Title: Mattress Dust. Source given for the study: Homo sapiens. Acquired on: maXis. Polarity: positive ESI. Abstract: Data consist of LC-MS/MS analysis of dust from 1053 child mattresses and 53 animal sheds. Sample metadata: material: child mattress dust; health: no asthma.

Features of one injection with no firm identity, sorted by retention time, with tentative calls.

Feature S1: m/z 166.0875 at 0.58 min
91.055:5[C7H7+ (C2H5NO2 lost)] 93.069:3 102.048:5 103.055:100[C8H7+ (CH5NO2 lost)] 104.059:7 118.065:5[C8H8N+ (CH4O2 lost)] 119.072:8 120.082:83[C8H10N+ (CH2O2 lost)] 121.085:14
[M+H]+ of C9H11NO2; best candidate, uncertain: Phenylalanine, NC(Cc1ccccc1)C(=O)O. Estimated probability 0.67.
Structure candidates for C9H11NO2 [M+H]+, most likely first: Phenylalanine, NC(Cc1ccccc1)C(=O)O (0.67); other (0.33)

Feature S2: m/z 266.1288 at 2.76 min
92.049:5[C6H6N+] 195.092:100[C13H11N2+ (C3H5NO lost)] 196.095:21 266.128:28[C16H16N3O+ (precursor)]
Ion C16H16N3O+, likely [M+H]+ of C16H15N3O; structure open. Estimated probability 0.86.

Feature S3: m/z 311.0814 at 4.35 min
92.051:5[C6H6N+ from *c1ccc(N)cc1] 108.045:45[C6H6NO+] 109.050:6 126.066:3 128.057:3 139.040:4 141.054:11[C7H9O3+] 154.062:17[C6H8N3O2+ from *Nc1cc(OC)nc(OC)n1] 155.068:9 156.013:37[C6H6NO2S+ from *S(=O)(=O)c1ccc(N)cc1] 156.078:100 157.079:11 173.059:12 218.022:17[C6H8N3O4S+ from *S(=O)(=O)Nc1cc(OC)nc(OC)n1] 230.080:4 245.103:17[C12H13N4O2+ (H2O2S lost)] 246.107:3 311.081:16[C12H15N4O4S+ (precursor)]
Likely Sulfadimethoxine, COc1cc(NS(=O)(=O)c2ccc(N)cc2)nc(OC)n1 (C12H14N4O4S, [M+H]+). Estimated probability 0.78.
Structure candidates for C12H14N4O4S [M+H]+, most likely first: Sulfadimethoxine, COc1cc(NS(=O)(=O)c2ccc(N)cc2)nc(OC)n1 (0.78); sulphamoprine, COc1cc(OC)nc(NS(=O)(=O)c2ccc(N)cc2)n1 (0.09); Sulfadoxine, COc1ncnc(NS(=O)(=O)c2ccc(N)cc2)c1OC (0.05); other (0.08)

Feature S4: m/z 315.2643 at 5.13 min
137.135:5 155.143:17[C10H19O+] 156.150:5 212.202:100[C13H26NO+] 213.206:13
[M+H]+ of C17H34N2O3; best candidate, uncertain: 2-[3-(decanoylamino)propyl-dimethylazaniumyl]acetate, CCCCCCCCCC(=O)NCCC[N+](C)(C)CC(=O)[O-]. Estimated probability 0.54.
Structure candidates for C17H34N2O3 [M+H]+, most likely first: 2-[3-(decanoylamino)propyl-dimethylazaniumyl]acetate, CCCCCCCCCC(=O)NCCC[N+](C)(C)CC(=O)[O-] (0.54); other (0.46)

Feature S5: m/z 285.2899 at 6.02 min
95.084:7[C7H11+] 109.101:3 183.175:11[C12H23O+] 240.233:100[C15H30NO+ (C2H7N lost)] 241.235:13 285.292:10[C17H37N2O+ (precursor)]
[M+H]+ of C17H36N2O; probably N-[3-(Dimethylamino)propyl]dodecanamide, CCCCCCCCCCCC(=O)NCCCN(C)C or a near isomer. Likely class: Fatty Acyls. Estimated probability 0.90.
Structure candidates for C17H36N2O [M+H]+, most likely first: N-[3-(Dimethylamino)propyl]dodecanamide, CCCCCCCCCCCC(=O)NCCCN(C)C (0.90); other (0.10)

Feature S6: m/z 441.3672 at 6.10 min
95.088:5 320.295:53[C21H38NO+] 321.298:24 338.305:100[C21H40NO2+] 339.309:17 340.307:5
[M+H]+ of C25H48N2O4; a weak lead is CCCCCCC(O)CC=CCCCCCCCC(=O)NCCC[N+](C)(C)CC(=O)[O-] or something close to it. Likely class: Carboxylic acids and derivatives. Estimated probability 0.52.
Structure candidates for C25H48N2O4 [M+H]+, most likely first: CCCCCCC(O)CC=CCCCCCCCC(=O)NCCC[N+](C)(C)CC(=O)[O-] (0.34); CCCCC=CCCCCCCCCCC(O)CC(=O)NCCC[N+](C)(C)CC(=O)[O-] (in silico) (0.07); other (0.59)

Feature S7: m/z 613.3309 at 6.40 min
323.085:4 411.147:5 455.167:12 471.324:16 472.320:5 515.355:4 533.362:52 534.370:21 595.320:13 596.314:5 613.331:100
Ion C26H55NaO12P+, likely [M+Na]+ of C26H55O12P; structure open.

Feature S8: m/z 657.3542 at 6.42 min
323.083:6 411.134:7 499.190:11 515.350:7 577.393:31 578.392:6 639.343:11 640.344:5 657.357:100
Neutral losses: H2O to 639.343. Tentative formulas, best first: C30H59O11P2+ (100% of fragment height); C35H55NaO8P+ (100% of fragment height).

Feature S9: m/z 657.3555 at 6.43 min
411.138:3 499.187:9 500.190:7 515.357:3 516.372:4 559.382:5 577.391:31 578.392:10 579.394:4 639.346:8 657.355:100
Neutral losses: H2O to 639.346, H3PO4 to 559.382. Tentative formulas, best first: C37H54O8P+ (92% of fragment height). The first would be C37H53O8P as [M+H]+. Assuming C37H54O8P+: main product ions: 639.346 C37H52O7P+, 577.391 C37H53O5+, 559.382 C37H51O4+, 499.187 C27H32O7P+, 411.138 C23H24O5P+.

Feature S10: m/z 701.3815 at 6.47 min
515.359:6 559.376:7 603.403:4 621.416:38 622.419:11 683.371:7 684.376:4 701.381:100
Neutral losses: H2O to 683.371, H3PO4 to 603.403. Tentative formulas, best first: C39H58O9P+ (100% of fragment height).

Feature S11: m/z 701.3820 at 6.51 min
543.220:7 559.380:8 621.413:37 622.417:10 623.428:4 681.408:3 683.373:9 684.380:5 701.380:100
Neutral losses: H2O to 683.373, HPO3 to 621.413.

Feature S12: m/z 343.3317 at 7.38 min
255.230:13[C16H31O2+ (C4H12N2 lost)] 282.279:100[C18H36NO+ (C2H7NO lost)] 283.281:19 326.303:11[C20H40NO2+ (NH3 lost)]
Ion C20H43N2O2+, likely [M+H]+ of C20H42N2O2; structure open. Estimated probability 0.99.
Structure candidates for C20H42N2O2 [M+H]+, most likely first: N-[2-(2-hydroxyethylamino)ethyl]hexadecanamide, CCCCCCCCCCCCCCCC(=O)NCCNCCO (0.30); CCCCCCCCCCCCCCCC(=O)N(CCN)CCO (in silico) (0.09); other (0.61)

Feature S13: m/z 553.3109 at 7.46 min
287.143:3 323.088:4 367.113:28[C12H25NaO9P+] 411.307:10[C22H44NaO5+] 455.332:5[C24H48NaO6+ (H3PO4 lost)] 473.343:100[C24H50NaO7+ (HPO3 lost)] 474.347:36 475.351:7 535.296:16[C24H49NaO9P+ (H2O lost)] 536.288:4 551.328:6 553.309:81[C24H51NaO10P+ (precursor)]
Ion C24H51NaO10P+, likely [M+Na]+ of C24H51O10P; structure open. Estimated probability 0.80.
Structure candidates for C24H51O10P [M+Na]+, most likely first: CCCCCCCCCCCCOCCOCCOCCOCCOCCOCCOP(=O)(O)O (in silico) (0.16); other (0.84)

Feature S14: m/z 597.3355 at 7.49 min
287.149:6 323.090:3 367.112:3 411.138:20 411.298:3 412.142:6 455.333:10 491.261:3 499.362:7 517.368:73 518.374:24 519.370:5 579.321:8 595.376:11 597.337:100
Neutral losses: H2O to 579.321, HPO3 to 517.368. Tentative formulas, best first: C35H50O6P+ (88% of fragment height); C27H54N2O8PS+ (92% of fragment height). The first would be C35H49O6P as [M+H]+. Assuming C35H50O6P+: fragments: 579.321 C35H48O5P+, 517.368 C35H49O3+, 499.362 C35H47O2+, 411.138 C23H24O5P+, 367.112 C21H20O4P+.

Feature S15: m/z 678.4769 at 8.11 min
121.065:10[C8H9O+] 127.148:6[C9H19+] 131.073:6 133.088:62 134.091:10 147.080:16[C10H11O+] 149.097:9[C10H13O+] 163.113:8[C11H15O+] 165.090:23[C10H13O2+] 175.097:12[C8H15O4+] 177.112:52 178.115:5 209.116:14[C12H17O3+] 221.141:19 247.206:58[C17H27O+] 248.209:16 261.225:5 265.168:9 273.220:8[C19H29O+] 279.161:5 289.250:9[C20H33O+] 291.232:100[C19H31O2+] 292.234:27 299.182:6 309.187:7 317.249:6[C21H33O2+] 335.257:22[C21H35O3+] 336.260:5 379.292:5 535.313:7[C26H47O11+] 536.310:6[C25H46NO11+] 661.454:29[C35H65O11+ (NH3 lost)] 662.453:15[C34H64NO11+ (CH4 lost)] 678.473:37[C35H68NO11+ (precursor)]
[M+NH4]+ of C35H64O11; a weak lead is CCCCCCCCCc1ccc(OCCOCCOCCOCCOCCOCCOCCOCCOCCOCCO)cc1 or something close to it. Estimated probability 0.50.
Structure candidates for C35H64O11 [M+NH4]+, most likely first: CCCCCCCCCc1ccc(OCCOCCOCCOCCOCCOCCOCCOCCOCCOCCO)cc1 (0.27); CCCCCCC(C)(C)c1ccc(OCCOCCOCCOCCOCCOCCOCCOCCOCCOCCO)cc1 (0.16); CC(C)CC(C)CC(C)c1ccc(OCCOCCOCCOCCOCCOCCOCCOCCOCCOCCO)cc1 (0.04); other (0.53)

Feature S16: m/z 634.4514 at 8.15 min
121.066:17[C8H9O+] 133.087:65 134.090:6 147.081:11[C10H11O+] 149.098:10 163.110:6[C11H15O+] 165.091:23[C10H13O2+] 166.098:5 177.114:45 178.118:4 191.107:5[C12H15O2+] 193.121:4[C12H17O2+] 209.117:8[C12H17O3+] 211.133:5[C12H19O3+] 221.139:8[C10H21O5+] 245.187:6 247.206:71[C17H27O+] 248.209:13 265.164:12[C12H25O6+] 273.221:13[C19H29O+] 289.215:3 289.249:8[C20H33O+] 291.233:100[C19H31O2+] 292.235:19 293.244:4 297.161:4[C23H21+] 309.190:8[C14H29O7+] 317.252:5 335.258:12[C21H35O3+] 336.259:6 341.191:4 491.285:9[C24H43O10+] 617.425:25[C33H61O10+ (NH3 lost)] 618.429:11 619.427:4 634.448:21[C33H64NO10+ (precursor)]
[M+NH4]+ of C33H60O10; best candidate, uncertain: Nonoxynol-9, CCCCCCCCCc1ccc(OCCOCCOCCOCCOCCOCCOCCOCCOCCO)cc1. Likely class: Phenol ethers. Estimated probability 0.53.
Structure candidates for C33H60O10 [M+NH4]+, most likely first: Nonoxynol-9, CCCCCCCCCc1ccc(OCCOCCOCCOCCOCCOCCOCCOCCOCCO)cc1 (0.53); CCC(C)CCC(CC)c1ccc(OCCOCCOCCOCCOCCOCCOCCOCCOCCO)cc1 (0.07); CCC(C)CC(C)(CC)c1ccc(OCCOCCOCCOCCOCCOCCOCCOCCOCCO)cc1 (0.06); CCCCCCC(C)(C)c1ccc(OCCOCCOCCOCCOCCOCCOCCOCCOCCO)cc1 (0.05); other (0.29)
